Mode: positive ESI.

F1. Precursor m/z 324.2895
79.054:106 = C6H7+ / 81.070:673 = C6H9+ / 83.086:173 = C6H11+ / 91.055:99 = C7H7+ / 93.070:189 = C7H9+ / 95.086:706 = C7H11+ / 97.101:153 = C7H13+ / 105.070:108 = C8H9+ / 107.086:135 = C8H11+ / 109.101:378 = C8H13+ / 119.086:94 = C9H11+ / 121.101:173 = C9H13+ / 123.118:185 / 133.101:145 = C10H13+ (loss of C10H25NO2) / 147.117:126 = C11H15+ (loss of C9H23NO2) / 161.133:102 = C12H17+ (loss of C8H21NO2) / 245.226:144 = C18H29+ (loss of C2H9NO2) / 263.237:135 = C18H31O+ (loss of C2H7NO) / 293.211:485 / 306.279:325 = C20H36NO+ (loss of H2O) / 307.268:227 / 324.289:1000 = precursor
Annotation?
Likely formula C20H37NO2 ([M+H]+, ion C20H38NO2+). Elutes at 5.4 min.

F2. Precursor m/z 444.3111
81.070:59 = C6H9+ / 91.054:56 = C7H7+ / 95.086:64 = C7H11+ / 109.101:35 / 119.049:84 = C8H7O+ / 123.044:94 = C7H7O2+ / 123.117:24 / 136.076:1000 = C8H10NO+ / 137.079:88 / 147.044:73 = C9H7O2+ / 165.055:697 = C9H9O3+ / 166.058:79 / 182.081:889 = C9H12NO3+ / 183.085:97 / 194.118:64 = C11H16NO2+ / 398.306:30
Annotation?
Tentatively the lipid FA 18:2 amide of tyrosine (C27H41NO4, [M+H]+). Elutes at 5.4 min.

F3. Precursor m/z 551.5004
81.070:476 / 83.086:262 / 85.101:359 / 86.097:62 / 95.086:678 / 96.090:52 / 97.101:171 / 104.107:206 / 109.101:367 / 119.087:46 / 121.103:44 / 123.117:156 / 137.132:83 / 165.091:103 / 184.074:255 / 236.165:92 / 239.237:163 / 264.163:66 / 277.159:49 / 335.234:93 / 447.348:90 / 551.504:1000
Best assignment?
Small ions: 137.132 C10H17+, 123.117 C9H15+, 109.101 C8H13+, 104.107 C5H14NO+, 97.101 C7H13+, 95.086 C7H11+, 86.097 C5H12N+, 85.101 C6H13+, 83.086 C6H11+, 81.070 C6H9+. Possible markers: 104.107 (choline). Elutes at 5.5 min.

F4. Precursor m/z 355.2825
79.054:129 = C6H7+ / 81.070:736 = C6H9+ / 83.086:239 = C6H11+ / 93.070:202 = C7H9+ / 95.086:795 = C7H11+ / 97.101:190 = C7H13+ / 107.086:194 = C8H11+ / 109.101:502 = C8H13+ / 119.086:155 = C9H11+ / 121.101:330 = C9H13+ / 123.117:290 = C9H15+ / 133.101:234 = C10H13+ / 135.117:179 = C10H15+ / 147.117:156 = C11H15+ / 149.133:164 = C11H17+ / 161.133:199 = C12H17+ (loss of C9H22O4) / 163.148:173 = C12H19+ (loss of C9H20O4) / 175.148:161 = C13H19+ (loss of C8H20O4) / 245.226:434 = C18H29+ (loss of C3H10O4) / 263.237:410 = C18H31O+ (loss of C3H8O3) / 337.274:277 = C21H37O3+ (loss of H2O) / 355.282:1000 = precursor
Identity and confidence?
Likely formula C21H38O4 ([M+H]+, ion C21H39O4+). Elutes at 5.5 min.

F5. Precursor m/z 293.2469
79.054:94 = C6H7+ / 81.070:979 = C6H9+ / 83.086:80 = C6H11+ / 93.070:152 = C7H9+ / 95.086:1000 = C7H11+ (loss of C12H22O2) / 96.089:71 / 107.086:130 = C8H11+ (loss of C11H22O2) / 109.101:477 = C8H13+ (loss of C11H20O2) / 121.101:146 = C9H13+ (loss of C10H20O2) / 123.117:247 = C9H15+ (loss of C10H18O2) / 131.086:103 = C10H11+ (loss of C9H22O2) / 133.101:80 = C10H13+ (loss of C9H20O2) / 135.117:127 = C10H15+ (loss of C9H18O2) / 137.133:148 = C10H17+ (loss of C9H16O2) / 145.101:76 = C11H13+ (loss of C8H20O2) / 149.133:96 = C11H17+ (loss of C8H16O2) / 151.112:91 = C10H15O+ (loss of C9H18O) / 159.117:88 = C12H15+ (loss of C7H18O2) / 173.133:125 / 243.211:95 = C18H27+ (loss of CH6O2) / 261.221:95 = C18H29O+ (loss of CH4O) / 293.247:156 = precursor
What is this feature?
Tentatively the lipid FA 18:3 methyl ester (C19H32O2, [M+H]+). Elutes at 5.5 min.

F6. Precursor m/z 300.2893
81.070:177 = C6H9+ / 83.086:134 = C6H11+ / 85.101:227 = C6H13+ / 95.086:281 = C7H11+ / 97.101:84 = C7H13+ / 109.101:164 = C8H13+ (loss of C10H25NO2) / 110.105:21 / 111.118:24 / 121.102:25 / 123.117:72 = C9H15+ (loss of C9H23NO2) / 137.134:26 / 143.086:54 / 239.237:43 = C16H31O+ (loss of C2H7NO) / 281.271:26 / 282.250:17 / 282.279:288 = C18H36NO+ (loss of H2O) / 283.233:36 / 283.267:751 / 284.270:192 / 284.298:87 / 300.289:1000 = precursor
What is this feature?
Composition C18H38NO2+; not identified further. Elutes at 5.5 min.

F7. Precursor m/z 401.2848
81.070:242 = C6H9+ / 93.070:392 = C7H9+ / 95.086:218 = C7H11+ / 105.070:514 = C8H9+ / 107.086:327 = C8H11+ / 109.065:439 = C7H9O+ / 119.086:680 = C9H11+ / 121.101:261 = C9H13+ / 131.086:532 = C10H11+ / 133.101:787 = C10H13+ / 135.117:227 = C10H15+ / 143.086:287 = C11H11+ / 145.101:1000 = C11H13+ / 157.101:550 = C12H13+ / 159.117:368 = C12H15+ / 171.117:293 = C13H15+ / 173.133:461 = C13H17+ / 183.117:205 / 187.148:361 = C14H19+ / 195.117:222 / 199.148:197 = C15H19+ / 209.133:267
Which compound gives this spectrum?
Ion formula probably C20H42NaO6+. Another ion of the same compound would help confirm this. Elutes at 5.6 min.

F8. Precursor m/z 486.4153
81.070:65 = C6H9+ / 83.086:39 = C6H11+ / 93.070:54 = C7H9+ / 95.086:121 = C7H11+ / 97.101:44 = C7H13+ / 109.101:57 = C8H13+ / 111.117:29 / 121.101:60 = C9H13+ / 139.112:38 = C9H15O+ / 198.149:153 = C11H20NO2+ / 230.175:932 = C12H24NO3+ / 231.178:147 / 252.269:52 = C17H34N+ / 264.268:58 = C18H34N+ / 270.279:86 = C17H36NO+ / 282.279:521 = C18H36NO+ / 283.283:103 / 300.289:633 = C18H38NO2+ (loss of C10H18O3) / 301.293:143 / 318.300:105 = C18H40NO3+ (loss of C10H16O2) / 468.404:55 = C28H54NO4+ (loss of H2O) / 486.416:1000 = precursor
What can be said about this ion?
Tentatively the lipid Cer 28:1;O4 (C28H55NO5, [M+H]+). Elutes at 5.6 min.

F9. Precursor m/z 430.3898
81.071:49 = C6H9+ / 83.087:51 = C6H11+ / 86.060:61 = C4H8NO+ / 87.081:701 = C5H11O+ / 88.076:283 = C4H10NO+ / 95.086:70 = C7H11+ / 113.000:64 / 119.086:196 = C9H11+ / 135.083:53 / 142.123:194 = C8H16NO+ / 166.054:94 / 169.026:129 / 172.134:81 = C9H18NO2+ / 174.149:241 = C9H20NO2+ / 282.283:86 / 300.289:99 = C18H38NO2+ (loss of C7H14O2) / 326.305:88 = C20H40NO2+ (loss of C5H12O2) / 344.316:109 = C20H42NO3+ (loss of C5H10O) / 368.316:120 = C22H42NO3+ (loss of C3H10O) / 398.363:205 = C24H48NO3+ (loss of CH4O) / 399.365:61 / 430.389:1000 = precursor
Which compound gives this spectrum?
Ion formula probably C25H52NO4+. Elutes at 5.6 min.

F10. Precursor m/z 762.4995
81.070:341 = C6H9+ / 83.086:112 = C6H11+ / 86.097:139 = C5H12N+ / 95.086:325 = C7H11+ / 109.101:176 = C8H13+ / 120.966:978 / 123.117:95 = C9H15+ / 164.008:918 = C2H8NNaO4P+ / 184.073:1000 / 185.077:314 / 186.078:225 / 337.274:100 / 426.239:108 / 457.233:166 / 575.504:926 / 599.504:131 / 621.486:374 / 622.488:180 / 651.458:97 / 719.463:148 = C39H69NaO8P+ (loss of C2H5N) / 720.467:92 / 762.499:239 = precursor
Which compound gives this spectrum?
Ion formula probably C41H74NNaO8P+. Class: Glycerophospholipids. A better scan would help confirm this. Elutes at 5.6 min.

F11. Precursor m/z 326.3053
79.055:55 = C6H7+ / 81.070:185 = C6H9+ / 83.086:221 = C6H11+ / 85.102:96 = C6H13+ / 90.055:492 = C3H8NO2+ / 93.070:83 = C7H9+ / 95.086:252 = C7H11+ / 97.101:147 = C7H13+ / 107.086:102 = C8H11+ / 109.101:159 = C8H13+ / 111.118:57 / 121.101:139 = C9H13+ / 123.119:74 / 135.117:127 = C10H15+ (loss of C10H25NO2) / 149.134:61 / 178.946:79 / 186.225:45 / 247.247:47 / 308.294:211 = C20H38NO+ (loss of H2O) / 309.284:404 / 310.287:97 / 326.306:1000 = precursor
Annotation?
Tentatively the lipid NAE 18:1 (C20H39NO2, [M+H]+). Elutes at 5.6 min.

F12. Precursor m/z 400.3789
81.070:123 = C6H9+ / 83.086:82 = C6H11+ / 93.070:50 = C7H9+ / 95.086:121 = C7H11+ / 97.101:69 = C7H13+ / 109.065:303 = C7H9O+ / 109.101:72 = C8H13+ / 144.139:1000 = C8H18NO+ / 145.142:86 / 157.050:146 / 181.050:650 / 199.060:93 / 252.269:81 = C17H34N+ (loss of C7H16O3) / 255.123:179 / 264.269:70 / 270.279:130 = C17H36NO+ (loss of C7H14O2) / 282.279:726 = C18H36NO+ (loss of C6H14O2) / 283.283:181 / 300.289:836 = C18H38NO2+ (loss of C6H12O) / 301.293:214 / 311.184:99 / 400.379:721 = precursor
Identity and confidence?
Likely formula C24H49NO3 ([M+H]+, ion C24H50NO3+). Elutes at 5.6 min.

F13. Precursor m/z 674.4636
83.049:93 = C5H7O+ / 95.086:56 = C7H11+ / 107.049:116 = C7H7O+ hydroxybenzyl / 149.060:106 = C9H9O2+ / 163.112:250 = C11H15O+ / 184.074:49 / 219.175:129 = C15H23O+ from *Cc1cc(C(C)(C)C)c(O)c(C(C)(C)C)c1 / 267.123:1000 = C14H19O5+ / 268.126:155 / 323.185:948 = C18H27O5+ / 324.189:203 / 415.175:373 / 416.179:95 / 433.186:247 = C23H29O8+ / 434.189:73 / 471.238:328 / 472.241:97 / 489.249:179 = C27H37O8+ (loss of C12H27N) / 490.252:68 / 527.301:335 / 528.304:144 / 545.311:49 = C31H45O8+ (loss of C8H19N)
Best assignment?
[M+NH4]+ of C39H60O8, probably CC(C)(C)c1cc(CCC(=O)OCC(CO)(CO)COC(=O)CCc2cc(C(C)(C)C)c(O)c(C(C)(C)C)c2)cc(C(C)(C)C)c1O. Class: Benzene and substituted derivatives. Elutes at 5.6 min.
Candidates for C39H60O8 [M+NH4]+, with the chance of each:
  CC(C)(C)c1cc(CCC(=O)OCC(CO)(CO)COC(=O)CCc2cc(C(C)(C)C)c(O)c(C(C)(C)C)c2)cc(C(C)(C)C)c1O (0.75)
  not listed (0.25)

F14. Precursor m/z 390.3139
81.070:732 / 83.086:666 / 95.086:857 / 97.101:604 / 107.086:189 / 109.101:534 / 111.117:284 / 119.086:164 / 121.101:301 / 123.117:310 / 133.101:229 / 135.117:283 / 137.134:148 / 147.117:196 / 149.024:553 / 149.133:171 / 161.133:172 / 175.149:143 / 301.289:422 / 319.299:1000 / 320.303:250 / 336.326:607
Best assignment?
Small ions: 161.133 C12H17+, 149.133 C11H17+, 147.117 C11H15+, 135.117 C10H15+, 133.101 C10H13+, 123.117 C9H15+, 121.101 C9H13+, 119.086 C9H11+, 111.117 C8H15+, 109.101 C8H13+, 107.086 C8H11+, 97.101 C7H13+, 95.086 C7H11+, 83.086 C6H11+, 81.070 C6H9+. Elutes at 5.6 min.

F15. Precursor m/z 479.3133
81.071:23 = C6H9+ / 89.061:11 / 93.071:11 = C7H9+ / 95.087:23 = C7H11+ / 97.102:7 = C7H13+ / 107.086:10 = C8H11+ / 109.102:10 = C8H13+ / 121.102:21 = C9H13+ / 133.102:9 = C10H13+ / 135.118:11 = C10H15+ / 159.119:7 / 179.108:7 / 206.119:10 / 218.130:7 = C14H18O2+• / 221.045:12 / 234.113:38 / 274.220:10 / 283.135:9 = C18H19O3+ (loss of C11H25NaO) / 337.279:8 / 364.853:6 / 437.303:68 = C27H42NaO3+ (loss of C2H2O) / 479.313:1000 = precursor
What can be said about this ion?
Ion formula probably C29H44NaO4+. Another ion of the same compound would help confirm this. Elutes at 5.7 min.

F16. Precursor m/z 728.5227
79.054:69 = C6H7+ / 81.070:333 = C6H9+ / 83.086:59 = C6H11+ / 91.054:46 = C7H7+ / 93.070:105 = C7H9+ / 95.086:275 = C7H11+ / 97.101:39 / 105.070:36 / 107.086:70 = C8H11+ / 109.101:131 = C8H13+ / 119.086:41 = C9H11+ / 121.101:71 = C9H13+ / 123.117:73 = C9H15+ / 133.101:52 = C10H13+ / 135.117:48 = C10H15+ / 169.026:89 = C4H10O5P+ / 184.073:52 = C5H15NO4P+ / 263.237:72 = C18H31O+ / 337.274:43 = C21H37O3+ / 599.504:1000 = C39H67O4+ (loss of CH8NO4P) / 600.507:519 / 601.514:143
What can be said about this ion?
[M+NH4]+ of C40H71O8P; probably CCCCCC=CCC=CCCCCCCCC(=O)OCC(COP(=O)(O)OC)OC(=O)CCCCCCCC=CCC=CCCCCC or a near isomer. Elutes at 5.7 min.
Candidates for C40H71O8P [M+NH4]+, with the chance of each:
  CCCCCC=CCC=CCCCCCCCC(=O)OCC(COP(=O)(O)OC)OC(=O)CCCCCCCC=CCC=CCCCCC (0.72)
  CCC=CCC=CCC=CCCCCCCCCCC(=O)OC(COC(=O)CCCCCCCC=CCCCCCC)COP(=O)(O)OC (0.03)
  not listed (0.25)

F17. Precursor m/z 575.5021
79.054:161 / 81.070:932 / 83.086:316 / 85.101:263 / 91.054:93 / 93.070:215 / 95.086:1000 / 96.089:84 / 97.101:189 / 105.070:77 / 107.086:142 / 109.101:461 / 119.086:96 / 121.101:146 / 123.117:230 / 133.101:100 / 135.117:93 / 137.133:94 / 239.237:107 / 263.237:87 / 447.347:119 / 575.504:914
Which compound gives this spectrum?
Formula candidates: C37H67O4+ (score 0.63, explains 97%). Assuming C37H67O4+: fragments: 447.347 C28H47O4+, 263.237 C18H31O+, 239.237 C16H31O+, 137.133 C10H17+, 135.117 C10H15+, 133.101 C10H13+, 123.117 C9H15+, 121.101 C9H13+, 119.086 C9H11+, 109.101 C8H13+, 107.086 C8H11+, 105.070 C8H9+, 97.101 C7H13+, 95.086 C7H11+, 93.070 C7H9+, 91.054 C7H7+, 85.101 C6H13+, 83.086 C6H11+, 81.070 C6H9+, 79.054 C6H7+. Elutes at 5.7 min.

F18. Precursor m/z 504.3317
81.070:365 = C6H9+ / 89.060:397 / 93.071:60 = C7H9+ / 95.086:489 = C7H11+ / 107.087:129 = C8H11+ / 109.101:292 = C8H13+ / 119.087:123 / 121.103:162 / 123.119:176 / 135.118:100 / 137.134:113 / 147.119:113 / 163.114:62 / 211.094:300 = C9H16NaO4+ / 212.099:58 / 225.113:114 = C12H17O4+ / 247.134:58 = C15H19O3+ / 254.143:57 / 293.252:141 / 332.189:106 / 444.317:136 / 504.330:1000 = precursor
What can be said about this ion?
Ion formula probably C27H47NNaO6+. A better scan would help confirm this. Elutes at 5.7 min.

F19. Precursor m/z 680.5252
81.070:336 = C6H9+ / 83.086:205 = C6H11+ / 85.101:230 = C6H13+ / 93.070:63 = C7H9+ / 95.086:408 = C7H11+ / 97.101:163 = C7H13+ / 109.101:301 = C8H13+ / 123.117:135 = C9H15+ / 169.026:111 = C4H10O5P+ / 184.073:134 = C5H15NO4P+ / 239.237:112 = C16H31O+ / 262.253:172 = C18H32N+ / 275.200:67 = C18H27O2+ / 280.263:131 = C18H34NO+ / 298.274:73 = C18H36NO2+ / 337.274:136 = C21H37O3+ / 439.203:81 / 495.265:132 / 551.504:1000 = C35H67O4+ (loss of CH8NO4P) / 552.508:463 / 553.510:76 / 664.625:228
Annotation?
Tentatively CCCCCCCCCCCCCCCC(=O)OCC(COP(=O)(O)OC)OC(=O)CCCCCCCCCCCCCCC or a related isomer (C36H71O8P, [M+NH4]+). Elutes at 5.7 min.
Candidates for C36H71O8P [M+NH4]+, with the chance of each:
  CCCCCCCCCCCCCCCC(=O)OCC(COP(=O)(O)OC)OC(=O)CCCCCCCCCCCCCCC (0.51)
  CCCCCCCCCCCCCCCCC(=O)OC(COC(=O)CCCCCCCCCCCCCC)COP(=O)(O)OC (0.03)
  not listed (0.46)

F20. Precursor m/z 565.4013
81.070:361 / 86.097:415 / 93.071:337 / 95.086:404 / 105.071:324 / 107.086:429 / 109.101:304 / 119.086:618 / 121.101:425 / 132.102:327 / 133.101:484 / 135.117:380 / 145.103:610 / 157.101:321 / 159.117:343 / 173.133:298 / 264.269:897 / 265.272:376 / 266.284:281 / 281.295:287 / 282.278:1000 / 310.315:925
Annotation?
Small ions: 173.133 C13H17+, 159.117 C12H15+, 157.101 C12H13+, 135.117 C10H15+, 133.101 C10H13+, 121.101 C9H13+, 119.086 C9H11+, 109.101 C8H13+, 107.086 C8H11+, 95.086 C7H11+, 93.071 C7H9+, 86.097 C5H12N+, 81.070 C6H9+. Possible markers: 86.097 (leucine or isoleucine immonium). Elutes at 5.7 min.

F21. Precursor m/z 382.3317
81.070:329 = C6H9+ / 83.086:169 = C6H11+ / 93.070:132 = C7H9+ / 95.086:355 = C7H11+ / 97.101:177 = C7H13+ / 105.070:128 = C8H9+ / 107.086:160 = C8H11+ / 109.101:385 = C8H13+ / 111.117:107 = C8H15+ / 118.086:1000 = C5H12NO2+ / 119.087:89 / 121.101:159 = C9H13+ / 123.117:155 = C9H15+ / 133.101:132 = C10H13+ / 135.117:306 = C10H15+ / 147.117:493 = C11H15+ / 149.133:183 = C11H17+ / 161.133:423 = C12H17+ / 175.148:184 = C13H19+ / 189.164:89 = C14H21+ (loss of C9H23NO3) / 215.180:91 / 382.332:145 = precursor
Annotation?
Likely formula C23H43NO3 ([M+H]+, ion C23H44NO3+). Elutes at 5.7 min.

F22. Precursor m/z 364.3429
85.101:213 = C6H13+ / 87.081:21 / 89.060:1000 / 90.063:41 / 97.101:36 / 99.117:24 / 103.075:33 / 107.070:67 = C4H11O3+ / 111.117:22 / 133.086:255 / 151.097:739 = C6H15O4+ / 152.100:53 / 347.316:150 = C20H43O4+ (loss of NH3) / 348.320:38
Best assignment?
Tentatively 2-[2-(2-tetradecoxyethoxy)ethoxy]ethanol, CCCCCCCCCCCCCCOCCOCCOCCO or a related isomer (C20H42O4, [M+NH4]+). Class: Organooxygen compounds. Elutes at 5.7 min.
Candidates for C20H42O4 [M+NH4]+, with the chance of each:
  2-[2-(2-tetradecoxyethoxy)ethoxy]ethanol, CCCCCCCCCCCCCCOCCOCCOCCO (0.61)
  not listed (0.39)

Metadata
Organism: Zea mays with Bacillus subtilis
Instrument: Q-Exactive
Preparation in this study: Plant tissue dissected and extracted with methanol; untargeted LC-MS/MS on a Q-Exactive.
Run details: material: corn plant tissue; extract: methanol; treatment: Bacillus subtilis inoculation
Title: Corn-Bacillus Interaction V
